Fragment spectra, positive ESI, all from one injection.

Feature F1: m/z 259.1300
98.0965 -> 5 (C6H12N+)
100.0756 -> 2
112.0754 -> 4 (C6H10NO+)
114.0552 -> 4
139.0864 -> 8 (C7H11N2O+)
142.0863 -> 100 (C7H12NO2+)
157.0835 -> 10
167.0816 -> 12 (C8H11N2O2+)
170.0810 -> 9 (C8H12NO3+)
175.1076 -> 2
183.0989 -> 2
195.0763 -> 2
213.1229 -> 4
241.1185 -> 2
-> Likely formula C11H18N2O5 ([M+H]+, ion C11H19N2O5+). Estimated probability 0.85. Observed at 2.2 min.
Possible structures for C11H18N2O5 [M+H]+ (probability): CCOC(=O)N1CCCC1C(=O)NC(C)C(=O)O (in silico): 11%; other: 89%

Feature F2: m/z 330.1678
84.0445 -> 9 (C4H6NO+)
86.0965 -> 100 (C5H12N+)
126.0549 -> 19 (C6H8NO2+)
132.1019 -> 63 (C6H14NO2+)
153.0658 -> 2
154.0499 -> 4 (C7H8NO3+)
155.0813 -> 3
155.1173 -> 4
171.0763 -> 17 (C7H11N2O3+)
173.1285 -> 4
181.0609 -> 5 (C8H9N2O3+)
199.0711 -> 9 (C8H11N2O4+)
201.1233 -> 4 (C9H17N2O3+)
219.1339 -> 11 (C9H19N2O4+)
266.1499 -> 3
-> Ion formula probably C14H24N3O6+. The call may need more than this one scan. Estimated probability 0.70. Observed at 2.2 min.
Possible structures for C14H23N3O6 [M+H]+ (probability): Asp-Val-Pro, CC(C)C(NC(=O)C(N)CC(=O)O)C(=O)N1CCCC1C(=O)O: 41%; other: 59%

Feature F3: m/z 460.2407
84.0445 -> 29 (C4H6NO+)
86.0966 -> 22 (C5H12N+)
101.0710 -> 47 (C4H9N2O+)
112.0393 -> 39 (C5H6NO2+)
129.0658 -> 76 (C5H9N2O2+)
130.0497 -> 7 (C5H8NO3+)
132.1020 -> 19 (C6H14NO2+)
154.0977 -> 6 (C7H12N3O+)
155.0816 -> 7 (C7H11N2O2+)
198.0871 -> 8 (C8H12N3O3+)
201.1232 -> 6 (C9H17N2O3+)
203.1394 -> 6 (C9H19N2O3+)
212.1027 -> 8 (C9H14N3O3+)
230.0768 -> 13 (C8H12N3O5+)
240.0978 -> 100 (C10H14N3O4+)
258.1086 -> 38 (C10H16N3O5+)
313.1871 -> 9
329.1456 -> 22 (C13H21N4O6+)
-> Ion formula probably C19H34N5O8+. Estimated probability 0.57. Observed at 2.2 min.

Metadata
Species: Tunicata
Acquired on: Q Exactive
Preparation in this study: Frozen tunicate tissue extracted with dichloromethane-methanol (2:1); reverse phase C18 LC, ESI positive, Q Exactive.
Strain: Didemnum sp - Orange
Material: tunicate tissue
Method: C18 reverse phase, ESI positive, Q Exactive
Extract: dichloromethane-methanol (2:1)
Data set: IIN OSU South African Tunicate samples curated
